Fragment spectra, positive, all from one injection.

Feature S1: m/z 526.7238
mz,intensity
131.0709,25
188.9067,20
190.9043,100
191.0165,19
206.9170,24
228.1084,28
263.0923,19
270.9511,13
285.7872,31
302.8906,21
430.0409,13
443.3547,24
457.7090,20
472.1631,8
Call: Likely inorganic or metal-containing ion. This scan alone may not settle the call. tR 536 s.

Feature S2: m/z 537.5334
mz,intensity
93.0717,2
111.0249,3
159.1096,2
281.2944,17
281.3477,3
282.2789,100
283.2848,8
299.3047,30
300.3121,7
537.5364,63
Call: Main product ions: 299.3047 C18H39N2O+, 282.2789 C18H36NO+. [M+H]+ of C34H68N2O2; a weak lead is N-[2-(hexadecanoylamino)ethyl]hexadecanamide, CCCCCCCCCCCCCCCC(=O)NCCNC(=O)CCCCCCCCCCCCCCC or something close to it. Likely class: Fatty Acyls. tR 532 s.
Candidates for C34H68N2O2 [M+H]+, with the chance of each: N-[2-(hexadecanoylamino)ethyl]hexadecanamide, CCCCCCCCCCCCCCCC(=O)NCCNC(=O)CCCCCCCCCCCCCCC (0.67) | not listed (0.33)

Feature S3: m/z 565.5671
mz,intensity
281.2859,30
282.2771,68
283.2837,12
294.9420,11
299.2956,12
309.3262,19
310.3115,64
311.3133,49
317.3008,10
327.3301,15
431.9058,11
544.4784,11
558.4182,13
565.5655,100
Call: [M+H]+ of C36H72N2O2; a weak lead is N-[2-(hexadecanoylamino)ethyl]octadecanamide, CCCCCCCCCCCCCCCCCC(=O)NCCNC(=O)CCCCCCCCCCCCCCC or something close to it. This scan alone may not settle the call. tR 515 s.
Candidates for C36H72N2O2 [M+H]+, with the chance of each: N-[2-(hexadecanoylamino)ethyl]octadecanamide, CCCCCCCCCCCCCCCCCC(=O)NCCNC(=O)CCCCCCCCCCCCCCC (0.69) | not listed (0.31)

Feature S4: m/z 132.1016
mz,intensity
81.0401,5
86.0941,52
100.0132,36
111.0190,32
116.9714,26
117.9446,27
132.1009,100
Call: Best ion formula, uncertain: C6H14NO2+. tR 548 s.

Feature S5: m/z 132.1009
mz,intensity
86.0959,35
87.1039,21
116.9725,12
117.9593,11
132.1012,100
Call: C6H14NO2+; most likely C6H13NO2 as [M+H]+. No structure assigned. Likely class: Carboxylic acids and derivatives. tR 544 s.
Candidates for C6H13NO2 [M+H]+, with the chance of each: Leucine, CC(C)CC(N)C(=O)O (0.13) | Isoleucine, CCC(C)C(N)C(=O)O (0.04) | not listed (0.83)

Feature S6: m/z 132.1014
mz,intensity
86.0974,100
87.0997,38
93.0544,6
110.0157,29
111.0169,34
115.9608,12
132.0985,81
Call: Fragments with one fitting formula: 86.0974 C5H12N+. tR 512 s.

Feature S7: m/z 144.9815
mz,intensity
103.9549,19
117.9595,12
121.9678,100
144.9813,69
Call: Likely inorganic or metal-containing ion. tR 545 s.

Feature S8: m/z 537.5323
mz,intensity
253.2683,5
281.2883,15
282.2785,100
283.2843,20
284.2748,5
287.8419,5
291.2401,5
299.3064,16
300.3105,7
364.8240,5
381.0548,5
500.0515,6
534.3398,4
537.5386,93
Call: [M+H]+ of C34H68N2O2; a weak lead is N-[2-(hexadecanoylamino)ethyl]hexadecanamide, CCCCCCCCCCCCCCCC(=O)NCCNC(=O)CCCCCCCCCCCCCCC or something close to it. This scan alone may not settle the call. tR 531 s.
Candidates for C34H68N2O2 [M+H]+, with the chance of each: N-[2-(hexadecanoylamino)ethyl]hexadecanamide, CCCCCCCCCCCCCCCC(=O)NCCNC(=O)CCCCCCCCCCCCCCC (0.69) | not listed (0.31)

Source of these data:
Source: Homo sapiens
Mass spectrometer: maXis
Method: C18 reverse phase, ESI positive, maXis
Clinical group: healthy
Material: facial skin swab
Extract: ethanol-water 1:1
Dataset: Shiseido skin samples
